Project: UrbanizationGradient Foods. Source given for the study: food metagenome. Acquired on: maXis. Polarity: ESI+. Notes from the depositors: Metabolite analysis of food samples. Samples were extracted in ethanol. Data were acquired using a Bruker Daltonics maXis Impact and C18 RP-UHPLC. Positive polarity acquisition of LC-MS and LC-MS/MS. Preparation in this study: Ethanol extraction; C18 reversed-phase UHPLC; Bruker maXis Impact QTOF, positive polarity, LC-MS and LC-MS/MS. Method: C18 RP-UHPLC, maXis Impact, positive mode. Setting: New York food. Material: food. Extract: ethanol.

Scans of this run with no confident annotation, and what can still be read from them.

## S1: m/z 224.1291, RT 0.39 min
Dominant, > 70 %: 123.0451 [C7H7O2+]. Major, 30–70 %: 119.0498 [C8H7O+]. Minor, 10–30 %: 95.0509 [C6H7O+ from *c1ccc(O)cc1] 124.0477 147.0464 165.0558 [C9H9O3+ from *C(Cc1ccc(O)cc1)C(=O)O]. Trace, ≤ 10 %: 105.0458 121.0684 127.0387 148.0481.
ID: [M]+ of C12H18NO3, probably tyrosine betaine, C[N+](C)(C)C(Cc1ccc(O)cc1)C(=O)O.
Possible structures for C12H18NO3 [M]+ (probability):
tyrosine betaine, C[N+](C)(C)C(Cc1ccc(O)cc1)C(=O)O (0.72)
something else (0.28)

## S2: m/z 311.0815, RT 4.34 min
Dominant, > 70 %: 156.0777 [C6H10N3O2+ from *Nc1cc(OC)nc(OC)n1]. Major, 30–70 %: 108.0457 [C6H6NO+] 156.0122 [C6H6NO2S+ from *S(=O)(=O)c1ccc(N)cc1]. Minor, 10–30 %: 173.0588 245.1025 311.0820 [C12H15N4O4S+ precursor]. Trace, ≤ 10 %: 92.0497 [C6H6N+ from *c1ccc(N)cc1] 127.0520 141.0538 154.0618 [C6H8N3O2+ from *Nc1cc(OC)nc(OC)n1] 155.0691 157.0501 [C7H9O4+] 157.0826 218.0228 230.0820.
ID: [M+H]+ of C12H14N4O4S, probably Sulfadimethoxine, COc1cc(NS(=O)(=O)c2ccc(N)cc2)nc(OC)n1. Class: Benzene and substituted derivatives.
Possible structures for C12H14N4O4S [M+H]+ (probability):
Sulfadimethoxine, COc1cc(NS(=O)(=O)c2ccc(N)cc2)nc(OC)n1 (0.79)
sulphamoprine, COc1cc(OC)nc(NS(=O)(=O)c2ccc(N)cc2)n1 (0.09)
Sulfadoxine, COc1ncnc(NS(=O)(=O)c2ccc(N)cc2)c1OC (0.05)
something else (0.07)

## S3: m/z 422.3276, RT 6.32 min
Dominant, > 70 %: 146.0826 [C6H12NO3+] 422.3275 [C25H44NO4+ precursor]. Major, 30–70 %: 128.0714 [C6H10NO2+]. Trace, ≤ 10 %: 87.0457 [C4H7O2+] 100.0751 [C5H10NO+] 147.0831 278.2487 322.2820 323.2817 336.2948 364.2824.
ID: Tentative composition C25H44NO4+.

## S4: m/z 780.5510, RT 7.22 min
Dominant, > 70 %: 184.0742. Minor, 10–30 %: 146.9831 [C2H5NaO4P+] 575.5039 597.4844 721.4799 [C39H71NaO8P+ (loss of C3H9N)] 722.4868 780.5535 [C42H80NNaO8P+ precursor]. Trace, ≤ 10 %: 478.3332 502.3243 576.5068 598.4900.
ID: Tentative composition C42H80NNaO8P+.

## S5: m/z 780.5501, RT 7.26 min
Dominant, > 70 %: 184.0737. Major, 30–70 %: 146.9828 [C2H5NaO4P+] 780.5530 [C42H80NNaO8P+ precursor]. Minor, 10–30 %: 575.5066 597.4869 598.4919 721.4792 [C39H71NaO8P+ (loss of C3H9N)]. Trace, ≤ 10 %: 185.0766 478.3219 502.3297 576.5108 722.4827 723.4759.
ID: Tentative composition C42H80NNaO8P+.

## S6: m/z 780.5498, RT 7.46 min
Dominant, > 70 %: 184.0743. Major, 30–70 %: 780.5514 [C42H80NNaO8P+ precursor]. Minor, 10–30 %: 146.9825 [C2H5NaO4P+] 575.5062 597.4869 721.4787 [C39H71NaO8P+ (loss of C3H9N)] 722.4798. Trace, ≤ 10 %: 86.0978 185.0784 478.3342 576.5130 598.4921 723.4890.
ID: Tentative composition C42H80NNaO8P+. Class: Glycerophospholipids.

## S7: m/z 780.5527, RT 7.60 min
Dominant, > 70 %: 184.0738. Major, 30–70 %: 146.9828 [C2H5NaO4P+]. Minor, 10–30 %: 575.5026 597.4861 721.4773 [C39H71NaO8P+ (loss of C3H9N)] 780.5490 [C42H80NNaO8P+ precursor]. Trace, ≤ 10 %: 86.0969 [C5H12N+] 185.0787 478.3263 576.5026 598.4932 [C33H70NNaO4P+] 722.4805 723.4843.
ID: Tentative composition C42H80NNaO8P+. Class: Glycerophospholipids.

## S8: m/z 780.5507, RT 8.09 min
Dominant, > 70 %: 184.0745. Minor, 10–30 %: 146.9824 [C2H5NaO4P+] 597.4852 721.4765 [C39H71NaO8P+ (loss of C3H9N)] 780.5490 [C42H80NNaO8P+ precursor]. Trace, ≤ 10 %: 185.0769 575.5043 576.5060 598.4870 722.4802.
ID: Tentative composition C42H80NNaO8P+. Class: Glycerophospholipids.

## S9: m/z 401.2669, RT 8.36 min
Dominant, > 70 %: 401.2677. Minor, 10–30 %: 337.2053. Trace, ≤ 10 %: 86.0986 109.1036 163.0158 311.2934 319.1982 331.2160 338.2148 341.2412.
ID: Tentative composition C23H38NaO4+. Another ion of the same compound would help confirm this.

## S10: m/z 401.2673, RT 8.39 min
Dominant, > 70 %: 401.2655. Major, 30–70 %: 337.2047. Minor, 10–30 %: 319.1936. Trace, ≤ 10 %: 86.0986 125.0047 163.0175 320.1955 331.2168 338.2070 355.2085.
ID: Tentative composition C23H38NaO4+. Another ion of the same compound would help confirm this.

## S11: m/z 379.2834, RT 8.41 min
Dominant, > 70 %: 113.0610 [C6H9O2+]. Major, 30–70 %: 95.0507 [C6H7O+]. Minor, 10–30 %: 91.0556 [C7H7+] 105.0710 [C8H9+] 107.0872 [C8H11+] 131.0861 [C10H11+] 135.1179 [C10H15+] 301.2541 [C21H33O+ (loss of C2H6O3)] 379.2821 [C23H39O4+ precursor]. Trace, ≤ 10 %: 81.0342 [C5H5O+] 81.0724 93.0700 [C7H9+] 95.0845 103.0392 [C4H7O3+] 107.0513 109.1008 [C8H13+] 121.1007 [C9H13+] 133.1007 [C10H13+] 135.0815 [C9H11O+] 145.1048 147.1177 [C11H15+] 159.1187 [C12H15+] 161.1337 [C12H17+] 163.1481 [C12H19+] 171.1190 [C13H15+] 175.1480 [C13H19+] 219.2126 [C16H27+] 319.2626 [C21H35O2+ (loss of C2H4O2)].
ID: C23H39O4+; most likely C23H38O4 as [M+H]+. No structure assigned.
Possible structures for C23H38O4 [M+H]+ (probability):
Persenone A, CCCCCC=CCC=CCCCCCC=CC(=O)CC(O)COC(C)=O (0.49)
something else (0.51)

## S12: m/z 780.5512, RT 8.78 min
Dominant, > 70 %: 184.0742. Minor, 10–30 %: 780.5511 [C42H80NNaO8P+ precursor]. Trace, ≤ 10 %: 146.9829 [C2H5NaO4P+] 185.0773 575.5051 597.4858 598.4913 721.4769 [C39H71NaO8P+ (loss of C3H9N)] 722.4830.
ID: Tentative composition C42H80NNaO8P+. Class: Glycerophospholipids.

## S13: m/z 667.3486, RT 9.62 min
Dominant, > 70 %: 667.3492 [C39H47N4O6+ precursor]. Major, 30–70 %: 594.3199 [C38H44NO5+ (loss of CH3N3O)]. Minor, 10–30 %: 593.3134 [C36H41N4O4+ (loss of C3H6O2)] 595.3221. Trace, ≤ 10 %: 493.2630 494.2650 521.2893 561.2692 [C37H37O5+] 565.2809 [C34H37N4O4+] 566.2850 [C38H36N3O2+] 579.2925 580.3042 596.3332 607.3345 [C37H43N4O4+ (loss of C2H4O2)] 608.3215 621.3091 [C37H41N4O5+ (loss of C2H6O)] 639.3131 665.4534.
ID: Tentative composition C39H47N4O6+. Class: Tetrapyrroles and derivatives.

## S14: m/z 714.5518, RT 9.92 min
Dominant, > 70 %: 262.2540 [C18H32N+]. Minor, 10–30 %: 250.2542 [C17H32N+] 263.2571 280.2642 [C18H34NO+] 516.4779 534.4881 [C34H64NO3+]. Trace, ≤ 10 %: 233.2273 245.2273 [C18H29+] 272.2599 [C16H34NO2+] 504.4797 [C33H62NO2+] 517.4810 518.4916 535.4926 696.5414 [C40H74NO8+ (loss of H2O)].
ID: Tentatively the lipid HexCer 34:2;O3 (C40H75NO9, [M+H]+).

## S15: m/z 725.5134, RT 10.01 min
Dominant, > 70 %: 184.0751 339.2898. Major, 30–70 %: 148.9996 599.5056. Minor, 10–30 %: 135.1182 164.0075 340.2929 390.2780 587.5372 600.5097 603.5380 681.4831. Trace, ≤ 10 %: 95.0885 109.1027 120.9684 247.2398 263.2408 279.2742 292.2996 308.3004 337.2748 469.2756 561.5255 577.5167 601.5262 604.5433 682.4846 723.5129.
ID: Small ions: 135.1182 C10H15+, 109.1027 C8H13+.

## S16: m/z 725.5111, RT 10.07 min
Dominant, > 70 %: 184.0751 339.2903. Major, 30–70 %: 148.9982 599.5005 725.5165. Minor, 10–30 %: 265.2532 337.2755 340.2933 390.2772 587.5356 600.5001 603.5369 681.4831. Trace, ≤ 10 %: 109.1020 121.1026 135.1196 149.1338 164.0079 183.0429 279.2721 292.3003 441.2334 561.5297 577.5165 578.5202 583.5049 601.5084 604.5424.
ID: Small ions: 121.1026 C9H13+, 109.1020 C8H13+.

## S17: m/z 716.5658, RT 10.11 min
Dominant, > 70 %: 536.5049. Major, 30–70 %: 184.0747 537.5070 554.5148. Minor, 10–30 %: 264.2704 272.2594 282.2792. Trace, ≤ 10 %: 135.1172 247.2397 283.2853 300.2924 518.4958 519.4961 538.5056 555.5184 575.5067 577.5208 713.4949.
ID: Mass differences fit C6H10O5 to 554.5148, C6H12O6 to 536.5049. Tentative formulas, best first: C40H78NO9+ (85% of fragment height); C47H74NO4+ (85% of fragment height). Top candidate: [M+H]+ of C40H77NO9. If C40H78NO9+: main product ions: 554.5148 C34H68NO4+, 538.5056 C37H64NO+, 536.5049 C34H66NO3+, 518.4958 C34H64NO2+, 300.2924 C18H38NO2+, 282.2792 C18H36NO+, 272.2594 C16H34NO2+, 264.2704 C18H34N+. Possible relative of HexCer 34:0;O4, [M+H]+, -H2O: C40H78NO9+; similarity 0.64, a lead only.

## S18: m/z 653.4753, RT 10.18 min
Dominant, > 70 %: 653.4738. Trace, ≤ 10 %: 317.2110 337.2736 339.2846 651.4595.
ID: Tentative composition C39H66NaO6+. Another ion of the same compound would help confirm this.

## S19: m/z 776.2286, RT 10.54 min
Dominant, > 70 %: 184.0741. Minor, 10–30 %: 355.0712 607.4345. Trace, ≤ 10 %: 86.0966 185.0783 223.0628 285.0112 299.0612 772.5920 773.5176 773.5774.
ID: Likely siloxane background ion. This scan alone may not settle the call.
